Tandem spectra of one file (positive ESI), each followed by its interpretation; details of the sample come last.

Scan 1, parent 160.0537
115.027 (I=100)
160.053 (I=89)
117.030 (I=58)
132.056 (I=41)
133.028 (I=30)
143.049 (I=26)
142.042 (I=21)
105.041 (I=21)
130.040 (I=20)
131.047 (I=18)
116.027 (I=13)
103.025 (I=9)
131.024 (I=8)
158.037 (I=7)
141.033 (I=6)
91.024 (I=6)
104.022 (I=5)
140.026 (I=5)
Losses from the precursor: H2O to 142.042. No formula scored well. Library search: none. Retention time: 0.3 min.

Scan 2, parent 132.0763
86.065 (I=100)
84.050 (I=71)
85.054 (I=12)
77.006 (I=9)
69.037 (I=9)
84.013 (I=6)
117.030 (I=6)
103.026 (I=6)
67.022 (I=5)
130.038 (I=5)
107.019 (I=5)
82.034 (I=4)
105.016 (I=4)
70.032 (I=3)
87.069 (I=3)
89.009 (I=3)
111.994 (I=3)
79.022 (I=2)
Best ion formula, uncertain: C4H10N3O2+. A better scan would help confirm this. Much of the strong signal is not assigned to this ion. Retention time: 0.3 min.

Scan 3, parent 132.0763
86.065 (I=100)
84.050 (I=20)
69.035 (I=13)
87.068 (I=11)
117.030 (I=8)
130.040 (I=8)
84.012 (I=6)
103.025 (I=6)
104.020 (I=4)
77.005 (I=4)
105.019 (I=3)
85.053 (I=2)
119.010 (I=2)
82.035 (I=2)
Best ion formula, uncertain: C4H10N3O2+. A better scan would help confirm this. Much of the strong signal is not assigned to this ion. Retention time: 0.4 min.

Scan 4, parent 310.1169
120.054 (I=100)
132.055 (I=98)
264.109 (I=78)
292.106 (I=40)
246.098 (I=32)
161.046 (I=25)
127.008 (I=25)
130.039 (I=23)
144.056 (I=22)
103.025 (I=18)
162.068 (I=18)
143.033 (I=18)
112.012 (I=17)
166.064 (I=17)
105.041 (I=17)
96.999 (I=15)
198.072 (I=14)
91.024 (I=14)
Losses from the precursor: H2O to 292.106. Low-mass fragments fit 132.055 C7H6N3+, 130.039 C7H4N3+. No formula scored well. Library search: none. Retention time: 0.6 min.

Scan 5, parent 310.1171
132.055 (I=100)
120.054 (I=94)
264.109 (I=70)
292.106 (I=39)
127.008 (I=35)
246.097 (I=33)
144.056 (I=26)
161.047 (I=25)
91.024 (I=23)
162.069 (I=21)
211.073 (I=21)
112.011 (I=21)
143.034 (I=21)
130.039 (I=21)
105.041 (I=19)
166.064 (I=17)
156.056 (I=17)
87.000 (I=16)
Losses from the precursor: H2O to 292.106. Low-mass fragments fit 132.055 C7H6N3+. No formula scored well. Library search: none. Retention time: 0.6 min.

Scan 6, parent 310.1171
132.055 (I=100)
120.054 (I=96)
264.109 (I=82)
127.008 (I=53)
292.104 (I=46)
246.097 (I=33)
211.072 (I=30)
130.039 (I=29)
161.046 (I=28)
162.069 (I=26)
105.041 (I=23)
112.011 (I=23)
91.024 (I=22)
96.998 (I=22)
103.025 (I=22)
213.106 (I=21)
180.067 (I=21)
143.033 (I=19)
Low-mass fragments fit 132.055 C7H6N3+. No formula scored well. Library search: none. Retention time: 0.6 min.

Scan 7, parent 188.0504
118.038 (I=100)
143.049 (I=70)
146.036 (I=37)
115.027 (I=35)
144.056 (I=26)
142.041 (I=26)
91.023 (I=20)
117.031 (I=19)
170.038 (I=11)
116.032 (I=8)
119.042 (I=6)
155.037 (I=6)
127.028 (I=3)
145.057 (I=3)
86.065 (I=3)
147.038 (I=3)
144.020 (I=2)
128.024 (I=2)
Losses from the precursor: H2O to 170.038. No formula scored well. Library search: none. Retention time: 0.7 min.

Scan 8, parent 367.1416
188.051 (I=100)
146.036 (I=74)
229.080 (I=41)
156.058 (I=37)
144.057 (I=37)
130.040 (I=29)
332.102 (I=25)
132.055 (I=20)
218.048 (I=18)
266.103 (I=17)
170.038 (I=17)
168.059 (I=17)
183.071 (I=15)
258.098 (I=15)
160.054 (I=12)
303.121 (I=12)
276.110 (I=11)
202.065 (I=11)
Low-mass fragments fit 132.055 C7H6N3+, 130.040 C7H4N3+. No formula scored well. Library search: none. Retention time: 0.8 min.

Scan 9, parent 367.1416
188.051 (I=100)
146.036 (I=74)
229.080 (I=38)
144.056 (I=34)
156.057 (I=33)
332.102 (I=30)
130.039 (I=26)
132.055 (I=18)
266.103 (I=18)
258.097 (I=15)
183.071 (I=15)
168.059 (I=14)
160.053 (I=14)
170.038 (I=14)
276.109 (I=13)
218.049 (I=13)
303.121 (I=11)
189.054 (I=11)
Losses from the precursor: H2O + NH3 to 332.102. Low-mass fragments fit 132.055 C7H6N3+, 130.039 C7H4N3+. No formula scored well. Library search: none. Retention time: 0.8 min.

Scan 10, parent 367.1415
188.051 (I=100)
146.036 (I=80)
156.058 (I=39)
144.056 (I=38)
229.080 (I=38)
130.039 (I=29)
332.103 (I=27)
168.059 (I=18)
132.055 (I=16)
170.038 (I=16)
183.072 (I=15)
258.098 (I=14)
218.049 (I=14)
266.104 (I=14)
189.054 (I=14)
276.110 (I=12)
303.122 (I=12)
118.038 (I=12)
Losses from the precursor: H2O + NH3 to 332.103. Low-mass fragments fit 132.055 C7H6N3+, 130.039 C7H4N3+. No formula scored well. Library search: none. Retention time: 0.8 min.

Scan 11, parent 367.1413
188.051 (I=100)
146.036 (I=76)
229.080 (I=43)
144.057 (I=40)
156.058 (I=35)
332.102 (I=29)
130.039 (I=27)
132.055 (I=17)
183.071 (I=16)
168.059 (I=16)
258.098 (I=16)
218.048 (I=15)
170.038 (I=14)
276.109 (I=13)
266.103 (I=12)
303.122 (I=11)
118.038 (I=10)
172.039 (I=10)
Losses from the precursor: H2O + NH3 to 332.102. Low-mass fragments fit 132.055 C7H6N3+, 130.039 C7H4N3+. No formula scored well. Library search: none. Retention time: 0.9 min.

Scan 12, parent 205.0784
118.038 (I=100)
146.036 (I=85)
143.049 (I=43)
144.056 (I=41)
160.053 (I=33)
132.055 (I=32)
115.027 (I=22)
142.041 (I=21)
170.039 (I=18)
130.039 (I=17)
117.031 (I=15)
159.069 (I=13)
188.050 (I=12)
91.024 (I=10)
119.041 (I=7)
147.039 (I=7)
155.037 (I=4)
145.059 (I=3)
Losses from the precursor: NH3 to 188.050. No formula scored well. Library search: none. Retention time: 0.9 min.

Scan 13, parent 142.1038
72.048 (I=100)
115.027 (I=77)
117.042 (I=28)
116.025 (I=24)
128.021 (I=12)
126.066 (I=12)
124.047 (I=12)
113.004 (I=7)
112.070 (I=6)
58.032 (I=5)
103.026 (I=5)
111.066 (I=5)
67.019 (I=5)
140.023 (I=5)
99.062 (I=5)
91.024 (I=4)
No formula scored well. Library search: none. Retention time: 1.0 min.

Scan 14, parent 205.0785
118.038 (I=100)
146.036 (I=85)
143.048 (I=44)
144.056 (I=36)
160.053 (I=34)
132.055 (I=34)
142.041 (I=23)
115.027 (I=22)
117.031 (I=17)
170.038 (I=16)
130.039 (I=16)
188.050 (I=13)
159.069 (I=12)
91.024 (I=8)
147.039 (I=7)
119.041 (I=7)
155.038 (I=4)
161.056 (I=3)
Losses from the precursor: NH3 to 188.050. No formula scored well. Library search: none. Retention time: 1.0 min.

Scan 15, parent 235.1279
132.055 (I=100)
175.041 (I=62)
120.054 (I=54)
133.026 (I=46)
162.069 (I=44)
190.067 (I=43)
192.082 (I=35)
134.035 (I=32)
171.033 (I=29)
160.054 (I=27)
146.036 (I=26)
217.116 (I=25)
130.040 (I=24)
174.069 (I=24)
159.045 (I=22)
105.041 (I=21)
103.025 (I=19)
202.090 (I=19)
Losses from the precursor: H2O to 217.116. Low-mass fragments fit 132.055 C7H6N3+. No formula scored well. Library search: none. Retention time: 1.0 min.

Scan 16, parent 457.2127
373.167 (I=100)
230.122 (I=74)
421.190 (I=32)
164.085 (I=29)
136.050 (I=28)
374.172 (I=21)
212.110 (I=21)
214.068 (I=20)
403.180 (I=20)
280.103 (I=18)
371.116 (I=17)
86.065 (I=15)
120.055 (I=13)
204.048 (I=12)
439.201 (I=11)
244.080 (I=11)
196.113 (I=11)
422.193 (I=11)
Losses from the precursor: H2O to 439.201, 2 H2O to 421.190, 3 H2O to 403.180. Low-mass fragments fit 120.055 C6H6N3+. Tentative formulas, best first: C20H33N4O6S+ (score 0.14, explains 89%). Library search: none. Retention time: 1.0 min.

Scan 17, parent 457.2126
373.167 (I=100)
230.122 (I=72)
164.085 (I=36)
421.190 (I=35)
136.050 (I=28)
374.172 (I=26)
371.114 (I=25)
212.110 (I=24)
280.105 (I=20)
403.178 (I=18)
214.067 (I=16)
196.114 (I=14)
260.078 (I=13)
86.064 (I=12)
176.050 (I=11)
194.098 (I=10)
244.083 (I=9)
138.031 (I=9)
Losses from the precursor: 2 H2O to 421.190, 3 H2O to 403.178. No formula scored well. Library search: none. Retention time: 1.1 min.

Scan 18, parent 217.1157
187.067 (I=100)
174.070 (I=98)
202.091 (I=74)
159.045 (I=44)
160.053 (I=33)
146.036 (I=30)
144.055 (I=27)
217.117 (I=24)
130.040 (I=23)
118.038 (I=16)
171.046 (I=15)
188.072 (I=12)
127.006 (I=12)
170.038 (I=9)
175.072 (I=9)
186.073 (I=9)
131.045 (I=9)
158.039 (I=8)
No formula scored well. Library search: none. Retention time: 1.1 min.

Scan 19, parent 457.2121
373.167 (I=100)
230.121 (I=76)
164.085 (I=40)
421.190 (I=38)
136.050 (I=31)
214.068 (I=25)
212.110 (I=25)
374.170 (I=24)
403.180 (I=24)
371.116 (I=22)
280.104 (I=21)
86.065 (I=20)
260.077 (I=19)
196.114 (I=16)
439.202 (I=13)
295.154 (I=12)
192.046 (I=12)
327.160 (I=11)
Losses from the precursor: H2O to 439.202, 2 H2O to 421.190, 3 H2O to 403.180. Tentative formulas, best first: C20H33N4O6S+ (score 0.11, explains 88%). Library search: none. Retention time: 1.1 min.

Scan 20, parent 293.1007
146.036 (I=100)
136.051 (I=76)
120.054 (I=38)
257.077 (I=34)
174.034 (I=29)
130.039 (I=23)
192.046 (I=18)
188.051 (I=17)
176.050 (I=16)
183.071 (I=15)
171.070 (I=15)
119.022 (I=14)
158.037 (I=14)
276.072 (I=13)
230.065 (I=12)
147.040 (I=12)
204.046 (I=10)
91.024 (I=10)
Low-mass fragments fit 130.039 C7H4N3+. No formula scored well. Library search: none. Retention time: 1.2 min.

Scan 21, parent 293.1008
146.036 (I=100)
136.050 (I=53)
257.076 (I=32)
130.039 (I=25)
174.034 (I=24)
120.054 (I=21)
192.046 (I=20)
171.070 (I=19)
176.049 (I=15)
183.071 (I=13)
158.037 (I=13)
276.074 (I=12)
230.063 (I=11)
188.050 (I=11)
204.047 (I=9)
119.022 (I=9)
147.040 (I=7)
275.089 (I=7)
Losses from the precursor: NH3 to 276.074. Low-mass fragments fit 130.039 C7H4N3+. No formula scored well. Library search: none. Retention time: 1.2 min.

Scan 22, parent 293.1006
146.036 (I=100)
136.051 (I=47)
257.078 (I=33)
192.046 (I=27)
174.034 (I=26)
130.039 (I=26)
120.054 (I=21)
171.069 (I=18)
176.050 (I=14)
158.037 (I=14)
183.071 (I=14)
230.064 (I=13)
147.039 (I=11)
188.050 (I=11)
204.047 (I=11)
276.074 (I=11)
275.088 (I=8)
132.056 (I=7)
Losses from the precursor: NH3 to 276.074, 2 H2O to 257.078. No formula scored well. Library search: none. Retention time: 1.3 min.

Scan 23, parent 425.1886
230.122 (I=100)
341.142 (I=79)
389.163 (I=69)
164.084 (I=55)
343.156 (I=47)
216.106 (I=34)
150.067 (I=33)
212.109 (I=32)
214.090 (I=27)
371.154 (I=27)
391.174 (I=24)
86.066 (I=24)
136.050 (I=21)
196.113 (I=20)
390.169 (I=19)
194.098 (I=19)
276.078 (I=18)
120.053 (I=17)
Losses from the precursor: 3 H2O to 371.154. No formula scored well. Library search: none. Retention time: 1.3 min.

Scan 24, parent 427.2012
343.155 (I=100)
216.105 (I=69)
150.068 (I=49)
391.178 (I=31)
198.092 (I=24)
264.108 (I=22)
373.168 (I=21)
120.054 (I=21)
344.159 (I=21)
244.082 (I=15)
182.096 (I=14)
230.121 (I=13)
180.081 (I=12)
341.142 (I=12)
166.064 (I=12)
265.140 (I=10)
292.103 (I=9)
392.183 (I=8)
Losses from the precursor: 2 H2O to 391.178, 3 H2O to 373.168. No formula scored well. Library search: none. Retention time: 1.5 min.

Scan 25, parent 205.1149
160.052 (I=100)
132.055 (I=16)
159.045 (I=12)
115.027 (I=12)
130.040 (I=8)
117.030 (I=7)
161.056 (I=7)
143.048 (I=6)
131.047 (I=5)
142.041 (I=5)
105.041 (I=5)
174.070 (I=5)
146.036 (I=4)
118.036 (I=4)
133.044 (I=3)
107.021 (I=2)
No formula scored well. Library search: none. Retention time: 1.5 min.

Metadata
Species: Amanita porphyria
Mass spectrometer: impact HD
Material: mushroom fruiting body tissue
Extract: methanol
Setting: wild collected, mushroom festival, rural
Project: Mount Pisgah Mushrooms 2019 Samples
